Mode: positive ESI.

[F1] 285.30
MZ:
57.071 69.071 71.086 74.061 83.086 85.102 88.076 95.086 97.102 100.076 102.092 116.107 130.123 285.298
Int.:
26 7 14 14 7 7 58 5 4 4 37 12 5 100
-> By mass alone: 85.102 C6H13+, 83.086 C6H11+, 74.061 C3H8NO+, 71.086 C5H11+. RT = 470 s

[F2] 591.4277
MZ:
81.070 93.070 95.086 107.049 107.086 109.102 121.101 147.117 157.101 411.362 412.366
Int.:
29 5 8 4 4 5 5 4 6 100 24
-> By mass alone: 157.101 C12H13+, 95.086 C7H11+, 93.070 C7H9+, 81.070 C6H9+. RT = 468 s

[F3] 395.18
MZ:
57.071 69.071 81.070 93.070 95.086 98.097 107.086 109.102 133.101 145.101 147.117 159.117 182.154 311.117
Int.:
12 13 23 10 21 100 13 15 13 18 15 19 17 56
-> By mass alone: 109.102 C8H13+, 107.086 C8H11+, 98.097 C6H12N+, 95.086 C7H11+, 93.070 C7H9+, 81.070 C6H9+. RT = 459 s

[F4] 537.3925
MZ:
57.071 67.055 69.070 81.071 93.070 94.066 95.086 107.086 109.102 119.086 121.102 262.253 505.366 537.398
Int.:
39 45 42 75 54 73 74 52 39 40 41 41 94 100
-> By mass alone: 119.086 C9H11+, 109.102 C8H13+, 107.086 C8H11+, 95.086 C7H11+, 94.066 C6H8N+, 93.070 C7H9+, 81.071 C6H9+, 69.070 C5H9+. RT = 463 s

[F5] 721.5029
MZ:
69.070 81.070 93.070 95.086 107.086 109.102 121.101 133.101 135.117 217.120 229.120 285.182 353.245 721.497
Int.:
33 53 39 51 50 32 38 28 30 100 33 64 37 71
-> By mass alone: 109.102 C8H13+, 107.086 C8H11+, 95.086 C7H11+, 93.070 C7H9+, 81.070 C6H9+, 69.070 C5H9+. RT = 470 s

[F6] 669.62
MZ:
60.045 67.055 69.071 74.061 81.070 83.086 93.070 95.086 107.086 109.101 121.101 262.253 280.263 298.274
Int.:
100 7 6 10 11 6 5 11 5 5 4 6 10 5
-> Tentatively the lipid Cer 41:1;O4 (C41H81NO5, [M+H]+). What was isolated is the M+1 isotope of that ion. Estimated probability 0.70. RT = 462 s

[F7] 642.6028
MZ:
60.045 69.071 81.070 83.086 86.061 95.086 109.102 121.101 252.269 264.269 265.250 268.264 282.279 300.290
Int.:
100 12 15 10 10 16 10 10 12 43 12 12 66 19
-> By mass alone: 109.102 C8H13+, 95.086 C7H11+, 86.061 C4H8NO+, 83.086 C6H11+, 81.070 C6H9+. RT = 466 s

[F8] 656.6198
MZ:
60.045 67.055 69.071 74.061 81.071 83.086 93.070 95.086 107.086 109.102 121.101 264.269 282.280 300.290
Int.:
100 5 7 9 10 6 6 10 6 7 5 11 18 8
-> By mass alone: 109.102 C8H13+, 107.086 C8H11+, 95.086 C7H11+, 93.070 C7H9+, 83.086 C6H11+, 81.071 C6H9+, 74.061 C3H8NO+. RT = 466 s

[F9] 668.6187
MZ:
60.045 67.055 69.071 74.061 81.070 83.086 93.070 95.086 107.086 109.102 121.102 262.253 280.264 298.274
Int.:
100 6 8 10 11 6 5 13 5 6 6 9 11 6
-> By mass alone: 109.102 C8H13+, 107.086 C8H11+, 95.086 C7H11+, 93.070 C7H9+, 81.070 C6H9+. RT = 461 s

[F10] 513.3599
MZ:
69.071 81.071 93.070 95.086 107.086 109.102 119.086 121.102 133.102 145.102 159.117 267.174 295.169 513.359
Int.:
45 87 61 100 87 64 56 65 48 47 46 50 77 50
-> By mass alone: 119.086 C9H11+, 109.102 C8H13+, 107.086 C8H11+, 95.086 C7H11+, 93.070 C7H9+. RT = 455 s

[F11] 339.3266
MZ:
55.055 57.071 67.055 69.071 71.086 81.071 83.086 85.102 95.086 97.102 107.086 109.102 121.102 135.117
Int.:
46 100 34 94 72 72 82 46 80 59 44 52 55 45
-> By mass alone: 109.102 C8H13+, 107.086 C8H11+, 97.102 C7H13+, 95.086 C7H11+. RT = 459 s

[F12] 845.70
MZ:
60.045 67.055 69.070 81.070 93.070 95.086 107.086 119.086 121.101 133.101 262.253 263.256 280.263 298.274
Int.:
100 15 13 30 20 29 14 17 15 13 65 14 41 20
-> By mass alone: 119.086 C9H11+, 107.086 C8H11+, 95.086 C7H11+, 93.070 C7H9+, 81.070 C6H9+, 69.070 C5H9+, 67.055 C5H7+. RT = 465 s

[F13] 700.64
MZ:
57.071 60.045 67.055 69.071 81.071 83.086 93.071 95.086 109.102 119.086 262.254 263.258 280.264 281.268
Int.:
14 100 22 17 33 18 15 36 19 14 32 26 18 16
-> By mass alone: 119.086 C9H11+, 109.102 C8H13+, 95.086 C7H11+, 93.071 C7H9+. RT = 467 s

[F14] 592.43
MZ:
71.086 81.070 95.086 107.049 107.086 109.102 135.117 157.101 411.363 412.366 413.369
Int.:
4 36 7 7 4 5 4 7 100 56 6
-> Tentative composition C35H59O7+. What was isolated is the M+1 isotope of that ion. Estimated probability 0.65. RT = 465 s

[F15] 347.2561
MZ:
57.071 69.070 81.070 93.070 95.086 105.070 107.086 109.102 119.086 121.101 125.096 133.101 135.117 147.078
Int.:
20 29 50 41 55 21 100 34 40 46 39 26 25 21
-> By mass alone: 125.096 C8H13O+, 119.086 C9H11+, 109.102 C8H13+, 107.086 C8H11+, 105.070 C8H9+, 95.086 C7H11+, 93.070 C7H9+, 81.070 C6H9+, 69.070 C5H9+. RT = 463 s

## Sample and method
Species: Euphorbiaceae
Acquired on: Q-Exactive Plus
Preparation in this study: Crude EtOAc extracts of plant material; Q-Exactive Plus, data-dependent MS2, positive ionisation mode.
Method: Q-Exactive Plus, ddMS2, positive mode
Setting: New Caledonia
Extract: ethyl acetate
Material: plant crude extract
Study: New Caledonian Euphorbiaceae part1
